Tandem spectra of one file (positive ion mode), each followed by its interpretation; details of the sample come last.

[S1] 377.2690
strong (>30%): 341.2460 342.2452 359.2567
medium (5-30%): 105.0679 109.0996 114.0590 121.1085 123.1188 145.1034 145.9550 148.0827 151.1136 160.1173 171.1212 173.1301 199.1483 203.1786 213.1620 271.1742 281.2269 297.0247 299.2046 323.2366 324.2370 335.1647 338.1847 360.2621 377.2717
Tentative composition C23H37O4+. Observed at 4.3 min.
Peak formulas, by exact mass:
203.1786 C15H23+
213.1620 C16H21+
323.2366 C23H31O+ (3 H2O lost)
341.2460 C23H33O2+ (2 H2O lost)
359.2567 C23H35O3+ (H2O lost)

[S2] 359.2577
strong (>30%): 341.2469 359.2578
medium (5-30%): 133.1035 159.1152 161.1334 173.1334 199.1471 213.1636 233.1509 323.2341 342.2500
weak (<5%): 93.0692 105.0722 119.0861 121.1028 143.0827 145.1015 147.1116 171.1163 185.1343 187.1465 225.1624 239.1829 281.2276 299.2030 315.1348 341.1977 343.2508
Ion C23H35O3+, likely [M+H]+ of C23H34O3; structure open. A better scan would help confirm this. Observed at 4.3 min.
Peak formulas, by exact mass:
145.1015 C11H13+
159.1152 C12H15+
171.1163 C13H15+
199.1471 C15H19+
213.1636 C16H21+
341.2469 C23H33O2+ (H2O lost)
359.2578 C23H35O3+ (precursor)
Candidates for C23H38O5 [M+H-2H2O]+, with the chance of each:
Norcholic acid, CC(CC(=O)O)C1CCC2C3C(O)CC4CC(O)CCC4(C)C3CC(O)C12C, p=0.12
not listed, p=0.88

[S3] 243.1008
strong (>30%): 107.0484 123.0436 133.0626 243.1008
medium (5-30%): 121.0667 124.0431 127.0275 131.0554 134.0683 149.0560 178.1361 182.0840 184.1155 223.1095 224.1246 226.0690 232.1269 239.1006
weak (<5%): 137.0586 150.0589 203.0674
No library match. No formula scored well. By mass alone: 123.0436 C7H7O2+, 107.0484 C7H7O+. Observed at 4.4 min.

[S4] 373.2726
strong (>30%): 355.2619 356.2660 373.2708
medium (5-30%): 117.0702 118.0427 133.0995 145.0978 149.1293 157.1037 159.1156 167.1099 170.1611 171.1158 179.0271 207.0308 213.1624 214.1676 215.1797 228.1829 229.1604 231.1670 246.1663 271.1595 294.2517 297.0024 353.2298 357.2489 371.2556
The ion is C24H37O3+. Observed at 4.4 min.

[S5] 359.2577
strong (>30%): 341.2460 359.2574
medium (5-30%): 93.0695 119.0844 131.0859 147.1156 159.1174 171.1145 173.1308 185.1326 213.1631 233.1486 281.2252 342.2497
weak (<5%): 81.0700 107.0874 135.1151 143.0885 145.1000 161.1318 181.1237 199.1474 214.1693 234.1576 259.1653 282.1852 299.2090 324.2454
The ion is C23H35O3+. Observed at 4.3 min.
Peak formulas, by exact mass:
93.0695 C7H9+
119.0844 C9H11+
131.0859 C10H11+
147.1156 C11H15+
161.1318 C12H17+
173.1308 C13H17+
185.1326 C14H17+
199.1474 C15H19+
213.1631 C16H21+
281.2252 C21H29+ (C2H6O3 lost)
341.2460 C23H33O2+ (H2O lost)
359.2574 C23H35O3+ (precursor)
Candidates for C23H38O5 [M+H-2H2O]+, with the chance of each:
Norcholic acid, CC(CC(=O)O)C1CCC2C3C(O)CC4CC(O)CCC4(C)C3CC(O)C12C, p=0.30
not listed, p=0.70

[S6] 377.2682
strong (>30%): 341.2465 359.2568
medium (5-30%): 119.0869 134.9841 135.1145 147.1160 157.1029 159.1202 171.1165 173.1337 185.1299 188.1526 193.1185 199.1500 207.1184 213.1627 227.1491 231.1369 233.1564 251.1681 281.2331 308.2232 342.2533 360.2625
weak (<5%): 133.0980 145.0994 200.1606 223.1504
Ion C23H37O4+, likely [M+H]+ of C23H36O4; structure open. Likely class: Steroids and steroid derivatives. Observed at 4.3 min.
Peak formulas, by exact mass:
147.1160 C11H15+
171.1165 C13H15+
213.1627 C16H21+
231.1369 C15H19O2+
341.2465 C23H33O2+ (2 H2O lost)
342.2533 C23H34O2+•
359.2568 C23H35O3+ (H2O lost)

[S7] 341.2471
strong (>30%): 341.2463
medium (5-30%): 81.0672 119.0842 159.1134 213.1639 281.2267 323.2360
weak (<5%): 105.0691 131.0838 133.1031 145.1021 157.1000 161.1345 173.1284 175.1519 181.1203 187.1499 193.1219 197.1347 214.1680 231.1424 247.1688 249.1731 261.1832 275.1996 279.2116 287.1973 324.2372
The ion is C23H33O2+. Observed at 4.3 min.

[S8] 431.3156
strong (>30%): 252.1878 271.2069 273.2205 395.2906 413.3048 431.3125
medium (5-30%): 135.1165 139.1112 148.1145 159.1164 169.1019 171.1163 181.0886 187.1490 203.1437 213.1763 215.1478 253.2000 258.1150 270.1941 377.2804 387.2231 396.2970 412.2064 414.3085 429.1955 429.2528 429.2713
Tentative composition C27H43O4+. Observed at 4.4 min.

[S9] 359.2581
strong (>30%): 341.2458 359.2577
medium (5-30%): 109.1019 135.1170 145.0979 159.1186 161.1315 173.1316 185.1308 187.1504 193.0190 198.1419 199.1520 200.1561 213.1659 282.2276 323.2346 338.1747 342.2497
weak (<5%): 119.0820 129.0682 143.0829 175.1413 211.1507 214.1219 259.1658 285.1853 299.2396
Ion C23H35O3+, likely [M+H]+ of C23H34O3; structure open. Observed at 4.3 min.
Peak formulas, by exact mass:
135.1170 C10H15+
161.1315 C12H17+
173.1316 C13H17+
185.1308 C14H17+
323.2346 C23H31O+ (2 H2O lost)
341.2458 C23H33O2+ (H2O lost)
359.2577 C23H35O3+ (precursor)
Candidates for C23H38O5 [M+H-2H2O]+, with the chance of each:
Norcholic acid, CC(CC(=O)O)C1CCC2C3C(O)CC4CC(O)CCC4(C)C3CC(O)C12C, p=0.15
not listed, p=0.85

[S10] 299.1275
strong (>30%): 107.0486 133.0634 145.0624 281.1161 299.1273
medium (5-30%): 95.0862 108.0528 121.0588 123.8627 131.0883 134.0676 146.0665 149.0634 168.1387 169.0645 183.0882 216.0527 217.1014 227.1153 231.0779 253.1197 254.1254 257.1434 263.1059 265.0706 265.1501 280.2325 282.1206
Tentatively Enterolactone, O=C1OCC(Cc2cccc(O)c2)C1Cc1cccc(O)c1 (C18H18O4, [M+H]+). Likely class: Furanoid lignans. Observed at 4.5 min.
Peak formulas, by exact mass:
107.0486 C7H7O+
133.0634 C9H9O+
169.0645 C12H9O+
263.1059 C18H15O2+ (2 H2O lost)
281.1161 C18H17O3+ (H2O lost)
299.1273 C18H19O4+ (precursor)
Candidates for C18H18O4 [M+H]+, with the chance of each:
Enterolactone, O=C1OCC(Cc2cccc(O)c2)C1Cc1cccc(O)c1, p=0.58
3,4-bis[(4-hydroxyphenyl)methyl]oxolan-2-one, O=C1OCC(Cc2ccc(O)cc2)C1Cc1ccc(O)cc1, p=0.05
not listed, p=0.37

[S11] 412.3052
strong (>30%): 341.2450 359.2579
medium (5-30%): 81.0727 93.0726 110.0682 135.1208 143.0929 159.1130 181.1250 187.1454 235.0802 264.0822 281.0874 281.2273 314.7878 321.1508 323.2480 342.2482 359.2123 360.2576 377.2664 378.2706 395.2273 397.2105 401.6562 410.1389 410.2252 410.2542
Ion C23H42NO5+, likely [M+NH4]+ of C23H38O5; structure open. Likely class: Steroids and steroid derivatives. Observed at 4.3 min.
Peak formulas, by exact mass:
341.2450 C23H33O2+ (H9NO3 lost)
359.2579 C23H35O3+ (2 H2O + NH3 lost)
377.2664 C23H37O4+ (H2O + NH3 lost)
Candidates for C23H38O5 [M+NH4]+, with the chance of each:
Norcholic acid, CC(CC(=O)O)C1CCC2C3C(O)CC4CC(O)CCC4(C)C3CC(O)C12C, p=0.22
Noravicholic acid, CC(CC(=O)O)C1C(O)CC2C3C(O)CC4CC(O)CCC4(C)C3CCC21C, p=0.04
not listed, p=0.74

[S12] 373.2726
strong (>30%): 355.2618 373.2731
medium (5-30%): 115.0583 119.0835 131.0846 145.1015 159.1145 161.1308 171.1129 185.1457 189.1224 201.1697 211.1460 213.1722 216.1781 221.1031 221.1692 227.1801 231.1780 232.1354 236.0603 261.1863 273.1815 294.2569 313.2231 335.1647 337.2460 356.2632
The ion is C24H37O3+. Observed at 4.4 min.

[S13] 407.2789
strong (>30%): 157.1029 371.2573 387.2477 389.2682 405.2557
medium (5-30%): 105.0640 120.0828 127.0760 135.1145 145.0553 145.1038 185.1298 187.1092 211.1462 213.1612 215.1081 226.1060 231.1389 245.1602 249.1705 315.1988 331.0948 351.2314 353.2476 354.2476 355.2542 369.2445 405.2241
Tentative composition C24H39O5+. Some main peaks are unassigned, so the spectrum may be mixed. Observed at 4.3 min.

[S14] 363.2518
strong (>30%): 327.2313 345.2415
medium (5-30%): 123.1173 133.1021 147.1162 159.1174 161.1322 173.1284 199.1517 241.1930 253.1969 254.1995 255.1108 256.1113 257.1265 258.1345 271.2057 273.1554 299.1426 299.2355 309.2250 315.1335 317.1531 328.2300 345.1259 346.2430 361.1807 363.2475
The ion is C22H35O4+. A better scan would help confirm this. Observed at 4.4 min.

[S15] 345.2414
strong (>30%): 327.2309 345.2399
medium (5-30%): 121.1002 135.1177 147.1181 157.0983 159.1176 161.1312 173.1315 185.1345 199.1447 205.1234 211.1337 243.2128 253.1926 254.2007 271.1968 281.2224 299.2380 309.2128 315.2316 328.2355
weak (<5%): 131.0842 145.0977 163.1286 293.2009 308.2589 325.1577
Tentative composition C22H33O3+. This ion alone may not settle the call. Observed at 4.4 min.
Peak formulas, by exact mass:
121.1002 C9H13+
131.0842 C10H11+
161.1312 C12H17+
173.1315 C13H17+
315.2316 C21H31O2+ (CH2O lost)
327.2309 C22H31O2+ (H2O lost)
345.2399 C22H33O3+ (precursor)

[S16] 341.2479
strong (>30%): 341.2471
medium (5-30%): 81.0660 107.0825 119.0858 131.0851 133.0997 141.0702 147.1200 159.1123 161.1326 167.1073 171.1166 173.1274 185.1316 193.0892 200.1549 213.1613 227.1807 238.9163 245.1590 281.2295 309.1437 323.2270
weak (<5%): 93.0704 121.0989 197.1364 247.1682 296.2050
The ion is C23H33O2+. A better scan would help confirm this. Observed at 4.3 min.

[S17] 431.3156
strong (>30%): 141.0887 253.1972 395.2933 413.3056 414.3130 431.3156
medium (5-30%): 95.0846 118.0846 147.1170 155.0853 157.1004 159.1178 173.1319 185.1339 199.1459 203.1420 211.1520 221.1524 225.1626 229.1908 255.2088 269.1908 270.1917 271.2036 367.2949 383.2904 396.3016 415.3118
The ion is C27H43O4+. Observed at 4.4 min.

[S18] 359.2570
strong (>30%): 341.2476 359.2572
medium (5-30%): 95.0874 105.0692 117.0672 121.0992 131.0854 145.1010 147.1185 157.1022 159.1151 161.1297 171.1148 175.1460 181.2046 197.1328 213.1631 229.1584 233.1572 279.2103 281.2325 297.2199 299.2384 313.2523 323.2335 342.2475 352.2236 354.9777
The ion is C23H35O3+. Observed at 4.5 min.

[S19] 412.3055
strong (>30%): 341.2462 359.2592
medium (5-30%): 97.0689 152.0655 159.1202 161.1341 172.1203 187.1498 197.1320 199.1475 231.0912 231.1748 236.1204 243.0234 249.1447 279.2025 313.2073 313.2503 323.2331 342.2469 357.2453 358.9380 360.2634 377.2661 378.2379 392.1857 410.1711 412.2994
The ion is C23H42NO5+. Observed at 4.3 min.

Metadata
Source: Mus musculus
MS platform: maXis
Health: autism spectrum disorder model
Title: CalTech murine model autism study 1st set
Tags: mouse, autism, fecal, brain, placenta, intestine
